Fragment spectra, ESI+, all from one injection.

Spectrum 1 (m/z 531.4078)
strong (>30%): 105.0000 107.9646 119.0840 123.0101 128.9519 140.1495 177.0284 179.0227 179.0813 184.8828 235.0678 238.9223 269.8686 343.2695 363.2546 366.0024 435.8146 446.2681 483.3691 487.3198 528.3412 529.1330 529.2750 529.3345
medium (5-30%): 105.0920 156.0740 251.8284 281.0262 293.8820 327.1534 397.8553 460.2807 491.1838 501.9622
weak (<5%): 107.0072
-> Tentative composition C30H59O5S+. Much of the strong signal is not assigned to this ion. tR 7.1 min.

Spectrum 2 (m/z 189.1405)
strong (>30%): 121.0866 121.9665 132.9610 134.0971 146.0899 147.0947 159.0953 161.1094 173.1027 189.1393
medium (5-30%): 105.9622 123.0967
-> The ion is C12H17N2+. This scan alone may not settle the call. Much of the strong signal is not assigned to this ion. tR 7.3 min.

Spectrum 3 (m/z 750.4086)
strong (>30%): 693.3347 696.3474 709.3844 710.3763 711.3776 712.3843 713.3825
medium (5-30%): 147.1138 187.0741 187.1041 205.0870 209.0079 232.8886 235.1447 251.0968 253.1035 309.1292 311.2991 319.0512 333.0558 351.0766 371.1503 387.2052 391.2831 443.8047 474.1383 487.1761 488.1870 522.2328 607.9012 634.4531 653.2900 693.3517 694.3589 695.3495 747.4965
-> Tentative formulas, best first: C39H60NO13+ 0.14. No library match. tR 8.2 min.

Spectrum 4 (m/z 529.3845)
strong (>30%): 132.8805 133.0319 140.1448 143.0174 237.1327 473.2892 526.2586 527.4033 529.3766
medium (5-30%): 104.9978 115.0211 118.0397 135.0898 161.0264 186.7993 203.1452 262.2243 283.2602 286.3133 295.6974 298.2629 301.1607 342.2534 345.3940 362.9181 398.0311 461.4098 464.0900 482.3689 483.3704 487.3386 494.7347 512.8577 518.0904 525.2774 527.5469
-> Neutral losses: C3H6 to 487.3386. Low-mass fragments fit 140.1448 C9H18N+. No formula scored well. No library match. tR 8.0 min.

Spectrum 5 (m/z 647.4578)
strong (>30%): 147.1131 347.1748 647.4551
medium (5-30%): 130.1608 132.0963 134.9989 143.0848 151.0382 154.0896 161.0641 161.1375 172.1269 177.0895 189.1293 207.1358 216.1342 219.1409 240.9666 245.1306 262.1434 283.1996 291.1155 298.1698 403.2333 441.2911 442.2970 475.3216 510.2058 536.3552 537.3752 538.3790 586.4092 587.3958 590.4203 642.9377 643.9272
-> Tentative composition C42H64O3P+. This scan alone may not settle the call. tR 8.0 min.

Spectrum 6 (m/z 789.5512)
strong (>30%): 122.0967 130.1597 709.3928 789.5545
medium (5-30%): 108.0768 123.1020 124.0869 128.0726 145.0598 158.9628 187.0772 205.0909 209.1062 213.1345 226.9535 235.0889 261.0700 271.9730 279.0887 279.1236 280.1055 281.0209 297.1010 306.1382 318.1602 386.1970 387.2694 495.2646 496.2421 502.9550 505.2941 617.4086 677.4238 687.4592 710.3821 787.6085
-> Low-mass fragments fit 145.0598 C5H9N2O3+, 130.1597 C8H20N+, 128.0726 C6H10NO2+. No formula scored well. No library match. tR 8.8 min.

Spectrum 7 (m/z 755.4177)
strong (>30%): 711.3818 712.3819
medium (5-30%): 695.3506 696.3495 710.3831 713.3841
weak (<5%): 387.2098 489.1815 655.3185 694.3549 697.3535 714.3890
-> Neutral losses: C3H9N to 696.3495. No formula scored well. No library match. tR 9.0 min.

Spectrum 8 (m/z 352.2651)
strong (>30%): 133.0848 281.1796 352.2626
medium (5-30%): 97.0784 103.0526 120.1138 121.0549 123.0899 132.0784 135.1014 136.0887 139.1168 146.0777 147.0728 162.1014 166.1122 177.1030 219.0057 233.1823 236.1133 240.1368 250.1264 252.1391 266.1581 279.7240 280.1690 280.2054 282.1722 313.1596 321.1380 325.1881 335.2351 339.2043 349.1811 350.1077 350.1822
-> Low-mass fragments fit 135.1014 C6H15O3+, 120.1138 C4H14N3O+. No formula scored well. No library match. tR 8.2 min.

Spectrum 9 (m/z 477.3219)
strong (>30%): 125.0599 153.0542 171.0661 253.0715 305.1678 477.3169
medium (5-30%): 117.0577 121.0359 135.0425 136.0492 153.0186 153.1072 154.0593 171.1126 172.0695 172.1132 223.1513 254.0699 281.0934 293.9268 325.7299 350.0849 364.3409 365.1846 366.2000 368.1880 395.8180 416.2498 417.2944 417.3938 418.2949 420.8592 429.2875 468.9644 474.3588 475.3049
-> Tentative composition C26H46NaO6+. This scan alone may not settle the call. tR 8.0 min.

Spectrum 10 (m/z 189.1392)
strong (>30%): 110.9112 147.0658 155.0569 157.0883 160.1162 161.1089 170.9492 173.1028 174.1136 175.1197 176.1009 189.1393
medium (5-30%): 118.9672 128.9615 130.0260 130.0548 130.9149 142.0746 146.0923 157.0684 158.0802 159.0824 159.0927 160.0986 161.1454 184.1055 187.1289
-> Neutral losses: CO to 161.1454, C2H4 to 161.1089. No formula scored well. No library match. tR 9.1 min.

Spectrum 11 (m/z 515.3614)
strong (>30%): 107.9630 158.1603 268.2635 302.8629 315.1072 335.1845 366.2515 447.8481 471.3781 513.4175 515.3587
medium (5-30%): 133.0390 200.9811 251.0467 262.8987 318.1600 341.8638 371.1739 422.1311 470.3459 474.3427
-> Neutral losses: CO2 to 471.3781, CH3NO to 470.3459. No formula scored well. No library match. tR 7.3 min.

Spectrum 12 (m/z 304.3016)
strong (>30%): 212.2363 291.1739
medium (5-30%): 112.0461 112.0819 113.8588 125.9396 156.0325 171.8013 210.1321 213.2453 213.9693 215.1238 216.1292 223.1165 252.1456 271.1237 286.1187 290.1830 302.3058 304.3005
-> Tentative composition C21H38N+. This scan alone may not settle the call. Much of the strong signal is not assigned to this ion. tR 9.0 min.

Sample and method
MS platform: maXis
Sample: method: Bruker maXis qTOF, positive ESI, C18 reversed phase LC-MS/MS; material: natural product library compound MLS000737867; run type: standard
Study: NIH Natural Products Library
